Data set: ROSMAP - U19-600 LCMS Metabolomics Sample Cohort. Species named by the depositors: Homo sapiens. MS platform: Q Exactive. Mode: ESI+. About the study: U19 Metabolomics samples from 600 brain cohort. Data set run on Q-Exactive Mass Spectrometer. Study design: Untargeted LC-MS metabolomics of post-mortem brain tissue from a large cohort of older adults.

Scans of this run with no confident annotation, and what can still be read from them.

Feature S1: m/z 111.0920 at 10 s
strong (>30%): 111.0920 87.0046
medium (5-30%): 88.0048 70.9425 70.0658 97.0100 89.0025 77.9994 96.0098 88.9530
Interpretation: Tentative composition C6H11N2+. A better scan would help confirm this.

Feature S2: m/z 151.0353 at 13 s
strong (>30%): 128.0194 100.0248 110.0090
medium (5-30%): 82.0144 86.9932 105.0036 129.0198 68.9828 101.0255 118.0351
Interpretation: Probably not a sample metabolite as such: magnesium adduct ion, MgC5H7N2O2+.

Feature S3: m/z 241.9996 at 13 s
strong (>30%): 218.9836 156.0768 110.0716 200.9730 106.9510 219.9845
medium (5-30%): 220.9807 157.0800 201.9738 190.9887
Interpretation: Reads as inorganic or metal-containing ion. A better scan would help confirm this.

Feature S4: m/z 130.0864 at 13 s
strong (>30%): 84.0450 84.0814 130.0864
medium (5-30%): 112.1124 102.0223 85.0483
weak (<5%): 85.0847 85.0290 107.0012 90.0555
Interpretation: [M+H]+ of C6H11NO2; best candidate, uncertain: Pipecolic acid, O=C(O)C1CCCCN1. Likely class: Carboxylic acids and derivatives.
Annotated peaks: 84.0450 = C4H6NO+; 84.0814 = C5H10N+; 85.0290 = C4H5O2+; 130.0864 = precursor
Chance of each structure for C6H11NO2 [M+H]+: Pipecolic acid, O=C(O)C1CCCCN1 68%; something else 32%

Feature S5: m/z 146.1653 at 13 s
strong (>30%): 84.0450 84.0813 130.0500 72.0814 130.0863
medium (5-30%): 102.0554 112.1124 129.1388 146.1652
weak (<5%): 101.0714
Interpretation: Composition C7H20N3+; not identified further. Some main peaks are unassigned, so the spectrum may be mixed.

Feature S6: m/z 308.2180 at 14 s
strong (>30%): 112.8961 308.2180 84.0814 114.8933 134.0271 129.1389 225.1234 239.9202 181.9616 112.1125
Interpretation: Tentative composition C13H30N3O5+. Some main peaks are unassigned, so the spectrum may be mixed.

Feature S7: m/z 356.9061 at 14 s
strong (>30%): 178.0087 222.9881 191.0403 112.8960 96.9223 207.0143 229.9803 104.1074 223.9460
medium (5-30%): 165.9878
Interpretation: Reads as inorganic or metal-containing ion. A better scan would help confirm this.

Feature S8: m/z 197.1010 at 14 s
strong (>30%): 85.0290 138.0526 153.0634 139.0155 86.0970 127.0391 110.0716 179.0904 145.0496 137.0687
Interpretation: Precursor loses H2O to 179.0904. Tentative formulas, best first: C6H14N4NaO2+, score 0.36. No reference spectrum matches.

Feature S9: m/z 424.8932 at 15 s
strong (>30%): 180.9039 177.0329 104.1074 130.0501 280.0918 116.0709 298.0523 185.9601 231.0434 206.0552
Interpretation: Fragments with one fitting formula: 130.0501 C5H8NO3+, 116.0709 C5H10NO2+, 104.1074 C5H14NO+. Formula: undetermined. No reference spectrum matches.

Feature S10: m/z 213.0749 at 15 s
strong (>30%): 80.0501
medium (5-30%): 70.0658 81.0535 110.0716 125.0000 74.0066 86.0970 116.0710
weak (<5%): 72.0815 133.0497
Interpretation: [M+K]+ of C6H14N4O2; best candidate, uncertain: Arginine, NC(N)=NCCCC(N)C(=O)O. A better scan would help confirm this.
Annotated peaks: 70.0658 = C4H8N+; 72.0815 = C4H10N+; 80.0501 = C5H6N+; 86.0970 = C5H12N+; 110.0716 = C5H8N3+; 116.0710 = C5H10NO2+; 125.0000 = C4H6KO2+
Chance of each structure for C6H14N4O2 [M+K]+: Arginine, NC(N)=NCCCC(N)C(=O)O 53%; something else 47%

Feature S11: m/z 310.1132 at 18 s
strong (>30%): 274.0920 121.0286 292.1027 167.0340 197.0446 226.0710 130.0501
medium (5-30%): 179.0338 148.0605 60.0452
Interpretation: [M+H]+ of C11H19NO9; best candidate, uncertain: N-acetylneuraminate, CC(=O)NC1C(O)CC(O)(C(=O)O)OC1C(O)C(O)CO. Likely class: Organooxygen compounds.
Annotated peaks: 60.0452 = C2H6NO+; 121.0286 = C7H5O2+; 130.0501 = C5H8NO3+; 148.0605 = C5H10NO4+; 167.0340 = C8H7O4+; 179.0338 = C9H7O4+; 197.0446 = C9H9O5+; 226.0710 = C10H12NO5+; 274.0920 = C11H16NO7+; 292.1027 = C11H18NO8+
Chance of each structure for C11H19NO9 [M+H]+: N-acetylneuraminate, CC(=O)NC1C(O)CC(O)(C(=O)O)OC1C(O)C(O)CO 62%; Aceneuramic acid, CC(=O)NC(C(O)CC(=O)C(=O)O)C(O)C(O)C(O)CO 8%; CC(=O)NC(C(O)C(O)CO)C1OC(O)(C(=O)O)CC1O 4%; CC(=O)NC1C(O)CC2(OC1C(O)C(O)CO)OC2(O)O 3%; something else 23%

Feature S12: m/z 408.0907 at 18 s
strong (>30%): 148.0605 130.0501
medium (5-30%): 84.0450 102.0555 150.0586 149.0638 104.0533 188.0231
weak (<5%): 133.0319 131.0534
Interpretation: Fragments with one fitting formula: 130.0501 C5H8NO3+, 102.0555 C4H8NO2+, 84.0450 C4H6NO+. Tentative formulas, best first: C22H18NO5S+, score 0.34. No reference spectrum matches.

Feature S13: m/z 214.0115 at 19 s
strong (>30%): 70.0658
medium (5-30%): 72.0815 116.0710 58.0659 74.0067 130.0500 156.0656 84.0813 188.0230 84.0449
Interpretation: Fragments with one fitting formula: 130.0500 C5H8NO3+. Formula: undetermined. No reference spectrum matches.

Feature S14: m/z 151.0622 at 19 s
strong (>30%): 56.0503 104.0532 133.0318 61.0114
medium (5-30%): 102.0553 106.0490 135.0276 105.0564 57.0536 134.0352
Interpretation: [M+H]+ of C5H11NO2S, probably Methionine, CSCCC(N)C(=O)O. Likely class: Carboxylic acids and derivatives. What was isolated is the M+1 isotope of that ion.

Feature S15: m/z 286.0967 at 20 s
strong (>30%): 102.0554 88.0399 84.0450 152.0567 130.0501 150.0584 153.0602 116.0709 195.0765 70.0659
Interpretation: Fragments with one fitting formula: 130.0501 C5H8NO3+, 116.0709 C5H10NO2+, 102.0554 C4H8NO2+, 88.0399 C3H6NO2+, 84.0450 C4H6NO+. Formula: undetermined. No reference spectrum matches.
